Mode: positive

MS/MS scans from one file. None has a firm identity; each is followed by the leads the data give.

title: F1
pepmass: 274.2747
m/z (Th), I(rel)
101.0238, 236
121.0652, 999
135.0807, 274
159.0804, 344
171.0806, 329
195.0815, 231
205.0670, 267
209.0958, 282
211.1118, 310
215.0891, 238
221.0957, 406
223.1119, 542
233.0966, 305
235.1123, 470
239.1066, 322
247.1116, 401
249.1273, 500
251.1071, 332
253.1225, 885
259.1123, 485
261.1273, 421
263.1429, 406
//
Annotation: Ion formula probably C16H36NO2+. Much of the strong signal is not assigned to this ion.

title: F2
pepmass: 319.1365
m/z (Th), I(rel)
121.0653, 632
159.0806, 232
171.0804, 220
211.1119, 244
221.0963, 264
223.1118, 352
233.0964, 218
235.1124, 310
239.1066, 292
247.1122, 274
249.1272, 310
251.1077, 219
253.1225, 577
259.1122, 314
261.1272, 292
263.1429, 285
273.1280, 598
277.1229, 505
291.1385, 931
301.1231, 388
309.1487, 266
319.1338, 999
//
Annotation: No confident formula. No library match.

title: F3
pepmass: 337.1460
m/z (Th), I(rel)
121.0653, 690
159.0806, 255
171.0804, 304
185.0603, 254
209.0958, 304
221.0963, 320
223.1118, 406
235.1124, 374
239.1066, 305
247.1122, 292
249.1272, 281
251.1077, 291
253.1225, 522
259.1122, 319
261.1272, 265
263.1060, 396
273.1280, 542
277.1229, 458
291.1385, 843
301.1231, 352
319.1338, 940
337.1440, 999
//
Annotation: Formula candidates: C21H21O4+, score 0.74. Assuming C21H21O4+: peaks explained: 319.1338 C21H19O3+, 301.1231 C21H17O2+, 291.1385 C20H19O2+, 277.1229 C19H17O2+, 273.1280 C20H17O+, 263.1060 C18H15O2+, 261.1272 C19H17O+, 259.1122 C19H15O+, 253.1225 C17H17O2+, 251.1077 C17H15O2+, 249.1272 C18H17O+, 247.1122 C18H15O+, 239.1066 C16H15O2+, 235.1124 C17H15O+, 223.1118 C16H15O+, 221.0963 C16H13O+, 209.0958 C15H13O+, 185.0603 C12H9O2+, 171.0804 C12H11O+, 159.0806 C11H11O+, 121.0653 C8H9O+. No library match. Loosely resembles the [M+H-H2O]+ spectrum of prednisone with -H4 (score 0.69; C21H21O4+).

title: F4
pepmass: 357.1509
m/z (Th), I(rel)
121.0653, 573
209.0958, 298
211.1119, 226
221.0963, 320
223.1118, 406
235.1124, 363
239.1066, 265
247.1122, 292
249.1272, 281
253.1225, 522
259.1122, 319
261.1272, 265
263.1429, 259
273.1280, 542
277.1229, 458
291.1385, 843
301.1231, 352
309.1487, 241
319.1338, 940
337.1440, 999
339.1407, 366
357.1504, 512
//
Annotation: Neutral losses: H2O to 339.1407, HF to 337.1440, CH4S to 309.1487. No confident formula. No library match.

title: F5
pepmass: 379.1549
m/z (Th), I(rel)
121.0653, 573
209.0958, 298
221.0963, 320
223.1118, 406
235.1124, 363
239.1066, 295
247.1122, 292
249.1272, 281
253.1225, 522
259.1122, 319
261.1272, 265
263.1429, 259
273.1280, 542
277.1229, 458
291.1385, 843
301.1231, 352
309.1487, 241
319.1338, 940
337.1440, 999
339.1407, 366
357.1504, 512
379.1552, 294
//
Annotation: Ion formula probably C23H23O5+.
Peaks:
  121.0653 C8H9O+
  209.0958 C15H13O+
  221.0963 C16H13O+
  223.1118 C16H15O+
  235.1124 C17H15O+
  239.1066 C16H15O2+
  247.1122 C18H15O+
  249.1272 C18H17O+
  253.1225 C17H17O2+
  259.1122 C19H15O+
  261.1272 C19H17O+
  263.1429 C19H19O+
  273.1280 C20H17O+
  277.1229 C19H17O2+
  291.1385 C20H19O2+ (C3H4O3 lost)
  301.1231 C21H17O2+ (C2H6O3 lost)
  309.1487 C20H21O3+ (C3H2O2 lost)
  319.1338 C21H19O3+ (C2H4O2 lost)
  337.1440 C21H21O4+ (C2H2O lost)
  379.1552 C23H23O5+ precursor

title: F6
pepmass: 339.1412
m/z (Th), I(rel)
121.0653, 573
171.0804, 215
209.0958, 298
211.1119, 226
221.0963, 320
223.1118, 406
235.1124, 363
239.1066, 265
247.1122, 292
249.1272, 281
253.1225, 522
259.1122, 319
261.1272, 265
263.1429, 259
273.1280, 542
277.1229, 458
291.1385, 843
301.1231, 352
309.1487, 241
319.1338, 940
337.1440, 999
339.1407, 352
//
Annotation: Neutral losses: CH4S to 291.1385. No confident formula. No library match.

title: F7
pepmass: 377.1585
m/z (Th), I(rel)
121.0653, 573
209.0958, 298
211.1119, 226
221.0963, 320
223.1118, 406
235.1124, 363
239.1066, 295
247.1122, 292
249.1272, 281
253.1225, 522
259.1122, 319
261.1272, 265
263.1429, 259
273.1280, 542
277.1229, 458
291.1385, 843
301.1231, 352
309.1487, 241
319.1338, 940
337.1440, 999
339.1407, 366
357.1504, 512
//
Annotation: No confident formula. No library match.

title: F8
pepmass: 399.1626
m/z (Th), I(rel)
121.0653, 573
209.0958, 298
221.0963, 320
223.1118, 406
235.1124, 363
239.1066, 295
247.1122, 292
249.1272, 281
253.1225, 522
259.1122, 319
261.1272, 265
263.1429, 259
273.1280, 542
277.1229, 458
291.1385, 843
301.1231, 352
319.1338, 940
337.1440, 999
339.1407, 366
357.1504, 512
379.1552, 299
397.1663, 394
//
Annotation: Neutral losses: HF to 379.1552, C2H4O2 to 339.1407. No confident formula. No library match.

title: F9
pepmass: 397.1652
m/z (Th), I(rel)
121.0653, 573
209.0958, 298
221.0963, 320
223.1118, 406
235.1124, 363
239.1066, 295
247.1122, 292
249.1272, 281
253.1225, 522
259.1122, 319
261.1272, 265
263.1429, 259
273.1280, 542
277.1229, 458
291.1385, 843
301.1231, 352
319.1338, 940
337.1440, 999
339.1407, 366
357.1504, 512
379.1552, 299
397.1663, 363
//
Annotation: Likely formula C23H24O6 ([M+H]+, ion C23H25O6+).
Peaks:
  121.0653 C8H9O+
  209.0958 C15H13O+
  221.0963 C16H13O+
  223.1118 C16H15O+
  235.1124 C17H15O+
  239.1066 C16H15O2+
  247.1122 C18H15O+
  249.1272 C18H17O+
  253.1225 C17H17O2+
  259.1122 C19H15O+
  261.1272 C19H17O+
  263.1429 C19H19O+
  273.1280 C20H17O+
  277.1229 C19H17O2+
  291.1385 C20H19O2+
  301.1231 C21H17O2+ (C2H8O4 lost)
  319.1338 C21H19O3+ (C2H6O3 lost)
  337.1440 C21H21O4+ (C2H4O2 lost)
  379.1552 C23H23O5+ (H2O lost)
  397.1663 C23H25O6+ precursor

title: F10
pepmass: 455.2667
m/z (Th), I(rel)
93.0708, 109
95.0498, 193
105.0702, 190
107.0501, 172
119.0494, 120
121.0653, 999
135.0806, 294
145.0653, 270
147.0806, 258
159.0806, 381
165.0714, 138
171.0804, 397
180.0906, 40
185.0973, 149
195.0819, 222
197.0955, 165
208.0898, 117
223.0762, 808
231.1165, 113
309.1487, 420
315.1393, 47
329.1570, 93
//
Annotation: Small ions: 165.0714 C13H9+, 107.0501 C7H7O+, 105.0702 C8H9+, 95.0498 C6H7O+, 93.0708 C7H9+. Formula candidates: C25H35N4O4+, score 0.23. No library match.

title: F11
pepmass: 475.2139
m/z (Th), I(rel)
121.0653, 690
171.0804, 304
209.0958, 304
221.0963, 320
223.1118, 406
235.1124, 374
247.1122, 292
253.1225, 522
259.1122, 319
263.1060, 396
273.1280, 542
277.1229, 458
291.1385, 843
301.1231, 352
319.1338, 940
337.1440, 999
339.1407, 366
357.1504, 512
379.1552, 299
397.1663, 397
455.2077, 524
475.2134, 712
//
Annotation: Ion formula probably C26H32FO7+. Likely class: Steroids and steroid derivatives.
Peaks:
  121.0653 C8H9O+
  171.0804 C12H11O+
  209.0958 C15H13O+
  221.0963 C16H13O+
  223.1118 C16H15O+
  247.1122 C18H15O+
  253.1225 C17H17O2+
  263.1060 C18H15O2+
  273.1280 C17H18FO2+
  301.1231 C18H18FO3+
  319.1338 C18H20FO4+
  455.2077 C26H31O7+ (HF lost)
  475.2134 C26H32FO7+ precursor
Chance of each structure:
  CC(=O)OCC(=O)C12OC(C)(C)OC1CC1C3CC(F)C4=CC(=O)C=CC4(C)C34OC4CC12C as [M+H]+, p=0.30
  CC(=O)OCC(=O)C12OC(C)(C)OC1CC1C3CC(O)C4=CC(=O)C=CC4(C)C3(F)C(O)CC12C as [M+H-H2O]+, p=0.17
  other, p=0.53

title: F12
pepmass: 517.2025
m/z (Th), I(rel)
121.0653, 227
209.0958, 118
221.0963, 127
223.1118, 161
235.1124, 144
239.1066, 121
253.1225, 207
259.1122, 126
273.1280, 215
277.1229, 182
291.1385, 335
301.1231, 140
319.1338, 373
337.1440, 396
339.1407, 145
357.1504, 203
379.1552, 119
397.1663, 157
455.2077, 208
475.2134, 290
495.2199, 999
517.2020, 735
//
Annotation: Ion formula probably C26H32F2NaO7+. Likely class: Steroids and steroid derivatives.
Peaks:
  121.0653 C8H9O+
  475.2134 C26H32FO7+ (FNa lost)
  517.2020 C26H32F2NaO7+ precursor

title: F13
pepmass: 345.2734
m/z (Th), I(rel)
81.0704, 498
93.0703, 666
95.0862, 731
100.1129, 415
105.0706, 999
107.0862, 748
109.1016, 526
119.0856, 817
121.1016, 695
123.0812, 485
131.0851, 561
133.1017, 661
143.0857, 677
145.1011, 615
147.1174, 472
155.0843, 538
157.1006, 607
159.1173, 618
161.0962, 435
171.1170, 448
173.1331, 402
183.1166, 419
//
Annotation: Small ions: 145.1011 C11H13+, 143.0857 C11H11+, 133.1017 C10H13+, 131.0851 C10H11+, 123.0812 C8H11O+, 121.1016 C9H13+, 119.0856 C9H11+, 109.1016 C8H13+, 107.0862 C8H11+, 105.0706 C8H9+, 100.1129 C6H14N+, 95.0862 C7H11+, 93.0703 C7H9+, 81.0704 C6H9+. No confident formula. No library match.

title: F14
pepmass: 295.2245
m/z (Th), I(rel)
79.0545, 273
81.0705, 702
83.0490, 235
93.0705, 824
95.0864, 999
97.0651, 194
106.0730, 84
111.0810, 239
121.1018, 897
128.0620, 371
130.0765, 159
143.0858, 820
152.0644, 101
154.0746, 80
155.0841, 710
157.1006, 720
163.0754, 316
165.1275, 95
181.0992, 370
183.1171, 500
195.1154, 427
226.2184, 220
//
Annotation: Small ions: 95.0864 C7H11+, 93.0705 C7H9+, 81.0705 C6H9+, 79.0545 C6H7+. No confident formula. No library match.

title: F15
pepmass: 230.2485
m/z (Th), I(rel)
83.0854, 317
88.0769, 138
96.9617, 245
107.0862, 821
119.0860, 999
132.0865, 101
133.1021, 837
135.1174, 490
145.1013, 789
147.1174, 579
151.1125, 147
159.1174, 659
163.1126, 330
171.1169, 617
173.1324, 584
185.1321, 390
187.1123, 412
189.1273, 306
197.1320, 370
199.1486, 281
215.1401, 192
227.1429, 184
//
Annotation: Ion formula probably C14H32NO+. Much of the strong signal is not assigned to this ion.

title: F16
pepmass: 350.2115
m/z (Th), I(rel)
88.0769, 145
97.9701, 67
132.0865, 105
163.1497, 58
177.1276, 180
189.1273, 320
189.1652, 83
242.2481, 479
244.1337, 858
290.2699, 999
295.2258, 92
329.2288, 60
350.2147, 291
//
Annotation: Small ions: 163.1497 C12H19+, 88.0769 C4H10NO+. No confident formula. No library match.

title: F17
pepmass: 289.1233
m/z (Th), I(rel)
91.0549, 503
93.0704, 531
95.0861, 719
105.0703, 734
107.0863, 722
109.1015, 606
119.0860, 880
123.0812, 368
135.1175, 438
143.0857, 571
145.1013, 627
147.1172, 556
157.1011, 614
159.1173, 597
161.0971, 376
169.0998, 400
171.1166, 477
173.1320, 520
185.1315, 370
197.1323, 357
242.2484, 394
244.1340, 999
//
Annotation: Small ions: 157.1011 C12H13+, 147.1172 C11H15+, 143.0857 C11H11+, 135.1175 C10H15+, 123.0812 C8H11O+, 119.0860 C9H11+, 109.1015 C8H13+, 107.0863 C8H11+, 105.0703 C8H9+, 95.0861 C7H11+, 93.0704 C7H9+, 91.0549 C7H7+. Possible markers: 91.0549 (benzyl or tropylium). No confident formula. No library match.

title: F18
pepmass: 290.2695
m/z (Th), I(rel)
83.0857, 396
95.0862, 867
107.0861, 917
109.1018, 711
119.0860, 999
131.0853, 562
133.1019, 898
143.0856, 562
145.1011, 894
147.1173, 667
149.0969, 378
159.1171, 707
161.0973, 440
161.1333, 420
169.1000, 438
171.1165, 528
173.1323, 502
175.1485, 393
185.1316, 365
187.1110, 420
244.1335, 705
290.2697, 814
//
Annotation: Small ions: 83.0857 C6H11+. Formula candidates: C16H36NO3+, score 0.34. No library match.

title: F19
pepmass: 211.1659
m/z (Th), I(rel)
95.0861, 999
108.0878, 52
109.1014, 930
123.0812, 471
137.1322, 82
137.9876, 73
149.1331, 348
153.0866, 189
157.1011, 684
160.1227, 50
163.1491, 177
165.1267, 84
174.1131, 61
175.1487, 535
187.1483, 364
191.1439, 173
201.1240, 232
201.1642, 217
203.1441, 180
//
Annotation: Small ions: 137.1322 C10H17+. No confident formula. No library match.

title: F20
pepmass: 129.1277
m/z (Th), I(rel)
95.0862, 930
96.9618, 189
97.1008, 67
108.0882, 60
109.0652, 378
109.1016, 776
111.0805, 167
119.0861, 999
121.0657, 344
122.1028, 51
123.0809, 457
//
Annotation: Likely formula C8H16O ([M+H]+, ion C8H17O+). Much of the strong signal is not assigned to this ion.

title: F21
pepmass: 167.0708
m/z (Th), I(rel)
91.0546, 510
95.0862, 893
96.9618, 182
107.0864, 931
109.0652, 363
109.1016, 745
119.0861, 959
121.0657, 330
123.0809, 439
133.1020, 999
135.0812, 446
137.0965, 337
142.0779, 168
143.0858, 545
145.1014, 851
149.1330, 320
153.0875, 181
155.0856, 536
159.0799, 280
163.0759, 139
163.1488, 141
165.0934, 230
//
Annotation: Likely formula C9H10O3 ([M+H]+, ion C9H11O3+). Much of the strong signal is not assigned to this ion.

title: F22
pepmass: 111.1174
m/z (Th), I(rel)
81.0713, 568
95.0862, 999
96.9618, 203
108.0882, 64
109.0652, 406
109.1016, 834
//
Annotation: The ion is C8H15+.
